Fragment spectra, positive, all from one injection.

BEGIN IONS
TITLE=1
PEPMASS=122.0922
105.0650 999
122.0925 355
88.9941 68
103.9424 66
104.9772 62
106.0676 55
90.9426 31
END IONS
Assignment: Likely formula C3H11N3O2 ([M+H]+, ion C3H12N3O2+). This scan alone may not settle the call. Confidence 0.72. Retention time: 12.0 min.
Fragment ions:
  122.0925: C3H12N3O2+ precursor
  105.0650: C3H9N2O2+ (loss of NH3)

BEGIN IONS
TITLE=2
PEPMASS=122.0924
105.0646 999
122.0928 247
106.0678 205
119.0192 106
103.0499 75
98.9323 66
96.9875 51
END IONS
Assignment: Likely formula C3H11N3O2 ([M+H]+, ion C3H12N3O2+). This scan alone may not settle the call. Confidence 0.72. Retention time: 12.1 min.
Fragment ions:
  122.0928: C3H12N3O2+ precursor
  105.0646: C3H9N2O2+ (loss of NH3)

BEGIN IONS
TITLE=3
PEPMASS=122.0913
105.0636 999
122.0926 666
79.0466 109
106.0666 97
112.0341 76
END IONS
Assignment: Tentative composition C3H12N3O2+. This scan alone may not settle the call. Retention time: 11.9 min.

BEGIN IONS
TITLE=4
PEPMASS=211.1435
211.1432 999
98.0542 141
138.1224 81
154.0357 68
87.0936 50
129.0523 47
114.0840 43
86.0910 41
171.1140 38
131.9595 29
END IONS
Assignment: Tentative composition C11H19N2O2+. Retention time: 11.8 min.

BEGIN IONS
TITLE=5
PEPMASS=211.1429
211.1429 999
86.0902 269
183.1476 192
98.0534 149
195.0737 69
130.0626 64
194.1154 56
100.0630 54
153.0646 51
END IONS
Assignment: Ion formula C11H19N2O2+; adduct and structure open. This scan alone may not settle the call. Retention time: 11.9 min.

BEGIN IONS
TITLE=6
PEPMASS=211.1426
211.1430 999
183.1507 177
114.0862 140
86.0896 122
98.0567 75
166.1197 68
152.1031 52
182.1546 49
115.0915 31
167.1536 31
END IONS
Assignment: Ion formula C11H19N2O2+; adduct and structure open. This scan alone may not settle the call. Retention time: 11.9 min.

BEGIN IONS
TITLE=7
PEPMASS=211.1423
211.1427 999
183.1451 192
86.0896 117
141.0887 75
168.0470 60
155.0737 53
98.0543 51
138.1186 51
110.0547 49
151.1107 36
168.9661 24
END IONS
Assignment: Ion formula C11H19N2O2+; adduct and structure open. This scan alone may not settle the call. Retention time: 11.9 min.

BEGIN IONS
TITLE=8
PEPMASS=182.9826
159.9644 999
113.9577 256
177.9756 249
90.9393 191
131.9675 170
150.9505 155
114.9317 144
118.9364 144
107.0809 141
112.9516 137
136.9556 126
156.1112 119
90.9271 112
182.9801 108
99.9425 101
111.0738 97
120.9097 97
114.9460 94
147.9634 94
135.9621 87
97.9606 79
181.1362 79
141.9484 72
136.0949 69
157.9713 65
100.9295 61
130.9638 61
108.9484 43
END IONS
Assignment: Reads as inorganic or metal-containing ion. This scan alone may not settle the call. Confidence 0.60. Retention time: 11.1 min.

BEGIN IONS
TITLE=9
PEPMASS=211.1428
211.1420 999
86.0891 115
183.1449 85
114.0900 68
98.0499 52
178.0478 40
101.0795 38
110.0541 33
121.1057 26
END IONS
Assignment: Ion formula C11H19N2O2+; adduct and structure open. This scan alone may not settle the call. Retention time: 11.7 min.

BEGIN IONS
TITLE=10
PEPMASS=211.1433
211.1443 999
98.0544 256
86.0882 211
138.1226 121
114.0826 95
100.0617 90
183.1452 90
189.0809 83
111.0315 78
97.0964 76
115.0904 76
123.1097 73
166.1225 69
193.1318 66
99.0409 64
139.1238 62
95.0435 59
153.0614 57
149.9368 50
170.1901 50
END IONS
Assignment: Ion formula C11H19N2O2+; adduct and structure open. This scan alone may not settle the call. Retention time: 11.7 min.

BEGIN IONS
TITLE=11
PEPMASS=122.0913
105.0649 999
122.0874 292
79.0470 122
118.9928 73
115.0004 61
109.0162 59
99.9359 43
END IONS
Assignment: Neutral losses: NH3 to 105.0649. Retention time: 10.8 min.

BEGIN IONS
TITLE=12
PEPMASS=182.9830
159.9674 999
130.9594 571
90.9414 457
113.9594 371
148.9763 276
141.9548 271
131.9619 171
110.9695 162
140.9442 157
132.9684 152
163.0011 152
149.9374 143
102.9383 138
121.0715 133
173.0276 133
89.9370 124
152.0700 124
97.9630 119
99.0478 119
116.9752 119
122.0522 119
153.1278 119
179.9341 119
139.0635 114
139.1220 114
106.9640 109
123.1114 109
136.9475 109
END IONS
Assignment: Reads as inorganic or metal-containing ion. This scan alone may not settle the call. Confidence 0.72. Retention time: 11.2 min.

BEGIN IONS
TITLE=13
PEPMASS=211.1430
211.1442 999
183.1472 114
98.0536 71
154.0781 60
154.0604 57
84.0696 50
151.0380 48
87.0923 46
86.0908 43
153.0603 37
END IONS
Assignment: Ion formula C11H19N2O2+; adduct and structure open. This scan alone may not settle the call. Retention time: 11.7 min.

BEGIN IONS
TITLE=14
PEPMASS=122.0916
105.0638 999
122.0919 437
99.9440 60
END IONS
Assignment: Tentative composition C3H12N3O2+. This scan alone may not settle the call. Retention time: 12.2 min.

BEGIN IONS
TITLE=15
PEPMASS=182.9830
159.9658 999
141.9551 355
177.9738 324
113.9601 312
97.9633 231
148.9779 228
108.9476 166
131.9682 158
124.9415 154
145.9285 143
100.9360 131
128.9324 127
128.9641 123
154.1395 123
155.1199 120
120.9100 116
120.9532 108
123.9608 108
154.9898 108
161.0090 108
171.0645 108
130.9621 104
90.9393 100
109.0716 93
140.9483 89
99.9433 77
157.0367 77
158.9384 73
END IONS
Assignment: Reads as inorganic or metal-containing ion. This scan alone may not settle the call. Confidence 0.70. Retention time: 11.2 min.

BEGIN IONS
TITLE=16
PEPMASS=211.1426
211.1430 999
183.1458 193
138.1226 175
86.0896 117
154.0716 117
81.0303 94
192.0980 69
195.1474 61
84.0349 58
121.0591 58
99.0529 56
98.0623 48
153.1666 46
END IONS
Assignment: Ion formula C11H19N2O2+; adduct and structure open. This scan alone may not settle the call. Retention time: 11.8 min.

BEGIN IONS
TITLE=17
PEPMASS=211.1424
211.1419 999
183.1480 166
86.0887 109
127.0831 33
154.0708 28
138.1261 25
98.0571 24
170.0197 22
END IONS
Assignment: Tentative composition C11H19N2O2+. This scan alone may not settle the call. Retention time: 11.7 min.

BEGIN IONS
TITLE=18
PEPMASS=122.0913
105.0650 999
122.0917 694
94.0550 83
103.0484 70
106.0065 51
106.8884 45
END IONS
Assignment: Likely formula C3H11N3O2 ([M+H]+, ion C3H12N3O2+). This scan alone may not settle the call. Confidence 0.76. Retention time: 11.9 min.
Fragment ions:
  122.0917: C3H12N3O2+ precursor
  105.0650: C3H9N2O2+ (loss of NH3)

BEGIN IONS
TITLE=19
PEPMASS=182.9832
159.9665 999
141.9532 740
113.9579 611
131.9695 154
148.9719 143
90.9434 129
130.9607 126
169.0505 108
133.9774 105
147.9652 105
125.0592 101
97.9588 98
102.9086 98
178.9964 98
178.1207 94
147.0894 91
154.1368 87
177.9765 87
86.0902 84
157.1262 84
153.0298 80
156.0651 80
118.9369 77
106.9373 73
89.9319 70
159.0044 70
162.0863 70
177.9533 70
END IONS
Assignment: Reads as inorganic or metal-containing ion. This scan alone may not settle the call. Confidence 0.77. Retention time: 11.3 min.

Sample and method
Study organism: Homo sapiens
Acquired on: maXis
Study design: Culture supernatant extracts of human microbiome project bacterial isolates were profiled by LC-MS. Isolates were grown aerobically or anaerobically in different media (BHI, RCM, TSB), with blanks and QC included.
Setting: aerobic
Material: culture supernatant
Strain: Proteus mirabilis WGLW6
Medium: tryptic soy broth
Method: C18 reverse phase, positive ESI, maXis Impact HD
Extract: SPE, 100% methanol elution
Study: HMP cultures full set
Keywords: bacteria, cultures, gut
Repository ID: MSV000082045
